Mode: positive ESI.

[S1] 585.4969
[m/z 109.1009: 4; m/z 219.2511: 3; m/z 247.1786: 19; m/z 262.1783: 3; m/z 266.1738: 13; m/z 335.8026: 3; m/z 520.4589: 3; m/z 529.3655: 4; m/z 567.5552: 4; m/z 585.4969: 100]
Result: Not annotated. RT 11.9 min.

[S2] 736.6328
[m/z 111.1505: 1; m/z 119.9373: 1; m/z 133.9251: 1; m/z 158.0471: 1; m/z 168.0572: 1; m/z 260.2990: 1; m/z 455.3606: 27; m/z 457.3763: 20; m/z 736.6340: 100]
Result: Tentative formulas, best first: C40H87N3O6P+ 0.36. RT 12.9 min.

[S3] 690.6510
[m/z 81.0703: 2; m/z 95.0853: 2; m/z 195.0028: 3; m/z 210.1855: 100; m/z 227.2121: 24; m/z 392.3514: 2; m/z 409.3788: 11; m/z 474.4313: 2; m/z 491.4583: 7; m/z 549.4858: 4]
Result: Tentative formulas, best first: C43H84N3O3+ 0.37. RT 13.1 min.

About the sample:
MS platform: Q Exactive
Run type: blank
Method: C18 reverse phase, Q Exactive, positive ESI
Data set: Lab ETNP 2017 and 2018
Accession: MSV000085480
